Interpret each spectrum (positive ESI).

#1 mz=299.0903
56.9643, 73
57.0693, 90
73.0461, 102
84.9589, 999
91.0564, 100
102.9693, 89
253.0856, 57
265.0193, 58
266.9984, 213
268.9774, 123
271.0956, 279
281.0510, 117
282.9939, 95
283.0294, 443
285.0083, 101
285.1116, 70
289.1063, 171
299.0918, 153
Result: Ion formula probably C17H15O5+. The call may need more than this one scan. Some main peaks are unassigned, so the spectrum may be mixed. RT 483 s.

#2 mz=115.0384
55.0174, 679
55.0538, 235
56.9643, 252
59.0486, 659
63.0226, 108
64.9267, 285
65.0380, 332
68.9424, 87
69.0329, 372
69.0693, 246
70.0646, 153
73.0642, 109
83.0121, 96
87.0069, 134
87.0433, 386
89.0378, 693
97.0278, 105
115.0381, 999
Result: Mass differences fit CO to 87.0433, C2H4 to 87.0069, CH2O2 to 69.0329, C2H4O2 to 55.0174. Small ions: 97.0278 C5H5O2+, 87.0433 C4H7O2+, 87.0069 C3H3O3+, 83.0121 C4H3O2+, 69.0329 C4H5O+, 65.0380 C5H5+, 63.0226 C5H3+, 59.0486 C3H7O+, 55.0538 C4H7+, 55.0174 C3H3O+. RT 485 s.

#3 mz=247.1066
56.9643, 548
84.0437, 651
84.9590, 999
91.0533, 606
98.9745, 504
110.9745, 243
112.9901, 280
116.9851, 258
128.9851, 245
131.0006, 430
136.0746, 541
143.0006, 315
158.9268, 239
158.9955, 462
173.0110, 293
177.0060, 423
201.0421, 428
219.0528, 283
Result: Likely formula C13H14N2O3 ([M+H]+, ion C13H15N2O3+). Some main peaks are unassigned, so the spectrum may be mixed. RT 479 s.

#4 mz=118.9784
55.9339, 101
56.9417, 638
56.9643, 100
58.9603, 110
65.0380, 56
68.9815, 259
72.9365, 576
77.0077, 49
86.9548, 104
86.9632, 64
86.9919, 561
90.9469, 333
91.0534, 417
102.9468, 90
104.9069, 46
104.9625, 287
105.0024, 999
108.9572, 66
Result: Likely iron adduct ion: FeC2H7O2+. RT 479 s.

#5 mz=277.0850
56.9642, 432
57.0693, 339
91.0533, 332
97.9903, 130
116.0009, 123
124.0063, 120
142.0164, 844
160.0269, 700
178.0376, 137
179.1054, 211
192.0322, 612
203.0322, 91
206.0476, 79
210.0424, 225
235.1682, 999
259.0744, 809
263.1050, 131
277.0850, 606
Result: Likely calcium adduct ion: CaC12H17N2O3+. RT 477 s.

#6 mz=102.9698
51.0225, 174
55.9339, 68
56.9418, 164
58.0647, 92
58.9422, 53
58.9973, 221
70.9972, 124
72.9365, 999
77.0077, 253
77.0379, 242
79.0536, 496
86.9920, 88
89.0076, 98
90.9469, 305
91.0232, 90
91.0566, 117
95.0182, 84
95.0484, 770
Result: No confident match or formula. RT 481 s.

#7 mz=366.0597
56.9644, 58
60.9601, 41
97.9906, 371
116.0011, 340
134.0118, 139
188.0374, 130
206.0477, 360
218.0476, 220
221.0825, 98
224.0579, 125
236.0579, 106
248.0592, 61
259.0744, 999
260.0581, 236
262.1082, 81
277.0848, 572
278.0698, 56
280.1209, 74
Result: Likely calcium adduct ion: CaC13H16N3O7+. RT 477 s.

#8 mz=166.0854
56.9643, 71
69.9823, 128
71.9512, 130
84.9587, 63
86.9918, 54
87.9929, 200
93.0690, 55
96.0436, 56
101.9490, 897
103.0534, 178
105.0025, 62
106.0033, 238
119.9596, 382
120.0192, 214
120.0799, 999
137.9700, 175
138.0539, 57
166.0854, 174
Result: Likely Phenylalanine, NC(Cc1ccccc1)C(=O)O (C9H11NO2, [M+H]+). RT 480 s.
Possible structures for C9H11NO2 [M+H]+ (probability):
  Phenylalanine, NC(Cc1ccccc1)C(=O)O: 74%
  none of these: 26%
Annotated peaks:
  m/z 93.0690 C7H9+ (*Cc1ccccc1)
  m/z 96.0436 C5H6NO+ loss of C4H6O
  m/z 103.0534 C8H7+ loss of CH5NO2
  m/z 120.0192 C7H4O2+•
  m/z 120.0799 C8H10N+ phenylalanine immonium
  m/z 138.0539 C7H8NO2+ loss of C2H4
  m/z 166.0854 C9H12NO2+ precursor

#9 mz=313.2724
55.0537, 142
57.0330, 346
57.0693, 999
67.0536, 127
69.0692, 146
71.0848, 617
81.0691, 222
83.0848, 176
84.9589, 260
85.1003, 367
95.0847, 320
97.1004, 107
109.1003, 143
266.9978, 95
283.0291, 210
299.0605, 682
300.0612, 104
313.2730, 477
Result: A weak lead: MG 16:0, C19H38O4, [M+H-H2O]+. RT 479 s.
Annotated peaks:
  m/z 55.0537 C4H7+
  m/z 57.0330 C3H5O+
  m/z 57.0693 C4H9+
  m/z 67.0536 C5H7+
  m/z 69.0692 C5H9+
  m/z 71.0848 C5H11+
  m/z 81.0691 C6H9+
  m/z 83.0848 C6H11+
  m/z 85.1003 C6H13+
  m/z 95.0847 C7H11+
  m/z 97.1004 C7H13+
  m/z 109.1003 C8H13+
  m/z 313.2730 C19H37O3+ precursor

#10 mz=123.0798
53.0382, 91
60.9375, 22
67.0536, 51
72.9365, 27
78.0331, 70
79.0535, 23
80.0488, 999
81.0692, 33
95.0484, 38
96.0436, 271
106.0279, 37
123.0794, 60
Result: Ion formula probably C8H11O+. This ion alone may not settle the call. Some main peaks are unassigned, so the spectrum may be mixed. RT 483 s.

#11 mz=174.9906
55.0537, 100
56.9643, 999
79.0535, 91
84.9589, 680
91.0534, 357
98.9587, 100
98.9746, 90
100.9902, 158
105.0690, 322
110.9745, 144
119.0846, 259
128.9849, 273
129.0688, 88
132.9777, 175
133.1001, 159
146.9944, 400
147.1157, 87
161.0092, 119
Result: Likely calcium adduct ion: CaC4H7O5+. A better scan would help confirm this. RT 483 s.

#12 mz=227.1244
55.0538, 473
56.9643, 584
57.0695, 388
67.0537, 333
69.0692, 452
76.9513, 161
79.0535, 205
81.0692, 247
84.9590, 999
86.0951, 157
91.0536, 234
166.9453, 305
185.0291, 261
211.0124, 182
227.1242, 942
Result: Small ions: 69.0692 C5H9+, 57.0695 C4H9+, 55.0538 C4H7+. RT 480 s.

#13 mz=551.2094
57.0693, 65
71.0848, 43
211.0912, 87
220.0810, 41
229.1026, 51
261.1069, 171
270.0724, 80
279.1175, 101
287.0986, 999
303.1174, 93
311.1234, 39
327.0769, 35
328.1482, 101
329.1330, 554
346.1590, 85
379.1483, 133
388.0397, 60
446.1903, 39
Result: Ion formula probably C26H32N4NaO8+. RT 477 s.
Annotated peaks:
  m/z 57.0693 C4H9+
  m/z 71.0848 C5H11+
  m/z 211.0912 C6H15N2O6+
  m/z 229.1026 C9H18NaO5+
  m/z 270.0724 C13H13NNaO4+
  m/z 287.0986 C13H16N2NaO4+
  m/z 328.1482 C14H22N3O6+

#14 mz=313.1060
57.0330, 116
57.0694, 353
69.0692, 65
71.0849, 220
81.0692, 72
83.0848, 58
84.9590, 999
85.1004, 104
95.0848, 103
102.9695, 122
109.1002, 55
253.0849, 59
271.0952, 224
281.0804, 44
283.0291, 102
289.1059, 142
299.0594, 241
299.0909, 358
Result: Ion formula probably C18H17O5+. The call may need more than this one scan. RT 483 s.

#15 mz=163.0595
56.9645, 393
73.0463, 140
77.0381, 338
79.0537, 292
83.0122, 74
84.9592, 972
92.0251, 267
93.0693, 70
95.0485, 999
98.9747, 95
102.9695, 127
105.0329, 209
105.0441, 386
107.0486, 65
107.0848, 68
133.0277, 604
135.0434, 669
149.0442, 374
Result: Ion formula probably C6H11O5+. RT 480 s.

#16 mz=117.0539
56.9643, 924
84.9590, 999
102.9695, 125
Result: Ion formula probably C5H9O3+. The call may need more than this one scan. Some main peaks are unassigned, so the spectrum may be mixed. RT 485 s.

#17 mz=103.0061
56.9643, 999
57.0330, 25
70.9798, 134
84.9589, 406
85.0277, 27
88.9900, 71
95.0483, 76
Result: Reads as inorganic or metal-containing ion. RT 482 s.

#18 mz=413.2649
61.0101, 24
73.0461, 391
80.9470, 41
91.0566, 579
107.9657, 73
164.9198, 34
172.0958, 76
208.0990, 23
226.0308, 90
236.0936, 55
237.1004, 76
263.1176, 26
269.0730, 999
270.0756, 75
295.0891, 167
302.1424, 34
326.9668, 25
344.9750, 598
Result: Ion formula C24H38NaO4+; adduct and structure open. A better scan would help confirm this. Some main peaks are unassigned, so the spectrum may be mixed. RT 486 s.

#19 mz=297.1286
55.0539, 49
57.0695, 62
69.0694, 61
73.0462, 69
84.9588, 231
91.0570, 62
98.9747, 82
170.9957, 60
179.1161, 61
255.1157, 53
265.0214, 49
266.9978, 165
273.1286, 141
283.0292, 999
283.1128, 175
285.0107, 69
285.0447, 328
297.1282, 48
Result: Small ions: 69.0694 C5H9+, 57.0695 C4H9+. RT 484 s.

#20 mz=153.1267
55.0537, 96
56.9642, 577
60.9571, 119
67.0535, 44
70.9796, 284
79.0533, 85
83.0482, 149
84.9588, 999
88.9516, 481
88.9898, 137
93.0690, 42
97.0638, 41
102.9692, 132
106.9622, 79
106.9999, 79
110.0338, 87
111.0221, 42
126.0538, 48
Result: Likely formula C10H16O ([M+H]+, ion C10H17O+). Some main peaks are unassigned, so the spectrum may be mixed. RT 483 s.

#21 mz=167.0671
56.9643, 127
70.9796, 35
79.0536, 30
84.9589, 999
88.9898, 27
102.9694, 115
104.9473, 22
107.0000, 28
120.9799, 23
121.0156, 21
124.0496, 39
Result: Reads as inorganic or metal-containing ion. A better scan would help confirm this. RT 479 s.

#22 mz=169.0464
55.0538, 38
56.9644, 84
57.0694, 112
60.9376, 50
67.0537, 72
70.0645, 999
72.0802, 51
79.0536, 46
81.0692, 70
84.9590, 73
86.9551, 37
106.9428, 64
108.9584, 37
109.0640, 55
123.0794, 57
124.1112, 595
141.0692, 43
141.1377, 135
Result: Small ions: 67.0537 C5H7+, 57.0694 C4H9+. RT 482 s.

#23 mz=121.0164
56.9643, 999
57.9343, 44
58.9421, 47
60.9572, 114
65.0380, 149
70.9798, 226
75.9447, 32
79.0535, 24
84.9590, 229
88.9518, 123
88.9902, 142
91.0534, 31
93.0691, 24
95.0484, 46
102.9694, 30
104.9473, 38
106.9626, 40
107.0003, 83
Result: Likely calcium adduct ion: CaC2H9O3+. RT 483 s.

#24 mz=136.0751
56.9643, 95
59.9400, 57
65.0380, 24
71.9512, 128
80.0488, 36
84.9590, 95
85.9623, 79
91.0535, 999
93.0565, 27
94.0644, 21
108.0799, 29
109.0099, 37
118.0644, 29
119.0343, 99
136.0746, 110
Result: Ion formula C8H10NO+; adduct and structure open. A better scan would help confirm this. RT 478 s.
Annotated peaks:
  m/z 91.0535 C7H7+ loss of CH3NO
  m/z 136.0746 C8H10NO+ precursor

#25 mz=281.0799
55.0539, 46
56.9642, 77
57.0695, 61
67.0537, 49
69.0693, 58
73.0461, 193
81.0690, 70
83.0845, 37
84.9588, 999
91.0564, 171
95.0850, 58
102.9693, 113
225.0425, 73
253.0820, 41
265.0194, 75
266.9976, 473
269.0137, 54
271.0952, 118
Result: Ion formula probably C17H13O4+. The call may need more than this one scan. Some main peaks are unassigned, so the spectrum may be mixed. RT 484 s.

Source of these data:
Organism: Homo sapiens
Mass spectrometer: Orbitrap Fusion Lumos
Material: plasma (NIST RM 8231 suite)
Method: C18 HSS T3, positive mode
Group: suite 2 material A
Extract: cold ethanol protein precipitation
Project: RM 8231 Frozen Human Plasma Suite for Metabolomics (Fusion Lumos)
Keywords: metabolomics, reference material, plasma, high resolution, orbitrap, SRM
